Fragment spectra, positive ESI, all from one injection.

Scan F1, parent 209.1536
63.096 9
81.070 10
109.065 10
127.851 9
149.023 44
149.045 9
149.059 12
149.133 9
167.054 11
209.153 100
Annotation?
No formula scored well. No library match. The spectrum may be mixed. Retention 1502 s. Energy setting: 30.

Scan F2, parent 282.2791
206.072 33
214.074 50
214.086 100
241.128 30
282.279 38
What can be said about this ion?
Composition C18H36NO+; not identified further. A better scan would help confirm this. Much of the strong signal is not assigned to this ion. The spectrum may be mixed. Retention 1502 s. Energy setting: 30.

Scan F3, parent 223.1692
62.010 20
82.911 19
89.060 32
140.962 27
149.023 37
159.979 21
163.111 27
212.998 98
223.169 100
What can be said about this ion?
No formula scored well. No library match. The spectrum may be mixed. Retention 1503 s. Energy setting: 30.

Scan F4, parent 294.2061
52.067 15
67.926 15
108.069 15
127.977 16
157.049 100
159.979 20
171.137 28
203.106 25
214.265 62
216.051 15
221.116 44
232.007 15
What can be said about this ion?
Tentative composition C17H28NO3+. This spectrum alone may not be enough to confirm it. Much of the strong signal is not assigned to this ion. The spectrum may be mixed. Retention 1503 s. Energy setting: 30.

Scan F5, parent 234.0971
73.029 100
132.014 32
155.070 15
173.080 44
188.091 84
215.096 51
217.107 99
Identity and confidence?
Tentative composition C9H16NO6+. This spectrum alone may not be enough to confirm it. The spectrum may be mixed. Retention 1503 s. Energy setting: 30.

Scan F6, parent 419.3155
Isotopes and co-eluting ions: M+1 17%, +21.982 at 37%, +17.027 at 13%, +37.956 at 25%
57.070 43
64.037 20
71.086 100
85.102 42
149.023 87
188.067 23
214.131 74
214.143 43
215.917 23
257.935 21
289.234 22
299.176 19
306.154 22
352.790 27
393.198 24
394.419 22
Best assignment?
Ion C26H43O4+, likely [M+H]+ of C26H42O4; structure open. Much of the strong signal is not assigned to this ion. Retention 1503 s. Energy setting: 30.

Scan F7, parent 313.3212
91.054 53 C7H7+
95.086 26 C7H11+
142.159 58 C9H20N+
145.927 19
172.169 50 C10H22NO+
213.845 100
287.306 22 C17H39N2O+ (C2H2 lost)
298.369 23
302.792 25
313.320 48 precursor
Which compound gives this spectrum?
Ion C19H41N2O+, likely [M+H]+ of C19H40N2O; structure open. A better scan would help confirm this. The spectrum may be mixed. Retention 1504 s. Energy setting: 30.

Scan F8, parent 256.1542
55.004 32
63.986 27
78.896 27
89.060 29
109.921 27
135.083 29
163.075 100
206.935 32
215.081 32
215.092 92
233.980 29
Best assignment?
Composition C13H22NO4+; not identified further. This ion alone may not settle the call. Much of the strong signal is not assigned to this ion. The spectrum may be mixed. Retention 1505 s. Energy setting: 30.

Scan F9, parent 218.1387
123.080 32 C8H11O+ (C2H9NO3 lost)
131.055 22
151.075 100 C9H11O2+ (CH9NO2 lost)
159.064 31
183.102 38 C10H15O3+ (H2O + NH3 lost)
What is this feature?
Tentative composition C10H20NO4+. The spectrum may be mixed. Retention 1506 s. Energy setting: 30.

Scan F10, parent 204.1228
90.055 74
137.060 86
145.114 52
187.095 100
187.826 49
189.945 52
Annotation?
Tentative composition C9H18NO4+. A better scan would help confirm this. The spectrum may be mixed. Retention 1506 s. Energy setting: 30.

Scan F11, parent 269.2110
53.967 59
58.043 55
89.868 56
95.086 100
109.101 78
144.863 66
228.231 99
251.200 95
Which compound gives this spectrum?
Tentative composition C16H29O3+. A better scan would help confirm this. Much of the strong signal is not assigned to this ion. The spectrum may be mixed. Retention 1506 s. Energy setting: 30.

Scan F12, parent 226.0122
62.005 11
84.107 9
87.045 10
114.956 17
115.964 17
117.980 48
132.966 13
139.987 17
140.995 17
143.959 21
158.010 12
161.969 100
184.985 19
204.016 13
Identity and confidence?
Reads as inorganic or metal-containing ion. The spectrum may be mixed. Retention 1508 s. Energy setting: 30.

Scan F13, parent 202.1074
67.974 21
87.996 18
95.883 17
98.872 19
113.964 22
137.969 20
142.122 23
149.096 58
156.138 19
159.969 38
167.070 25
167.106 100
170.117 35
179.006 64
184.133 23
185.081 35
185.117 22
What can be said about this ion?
Mass differences fit NH3 to 185.081. No formula scored well. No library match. The spectrum may be mixed. Retention 1510 s. Energy setting: 30.

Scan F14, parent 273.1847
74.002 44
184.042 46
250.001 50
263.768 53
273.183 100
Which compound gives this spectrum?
Tentative composition C18H25O2+. A better scan would help confirm this. The spectrum may be mixed. Retention 1510 s. Energy setting: 30.

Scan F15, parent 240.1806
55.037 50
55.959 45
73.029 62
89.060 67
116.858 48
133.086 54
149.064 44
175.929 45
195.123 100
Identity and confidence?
Tentative composition C10H26NO5+. This spectrum alone may not be enough to confirm it. Much of the strong signal is not assigned to this ion. The spectrum may be mixed. Retention 1511 s. Energy setting: 30.

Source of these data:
Instrument: Thermo Q Exactive HF-X Orbitrap
Run details: run type: pooled QC; method: data-dependent MS2, positive mode; chromatography: Reversed phase; Thermo Accucore C30 (150 x 2.1mm,2.6um); material: Hep3B Cells
Title: Hep3B PNPLA3 wild type and PNPLA3(I148M) lipidomics
Accession: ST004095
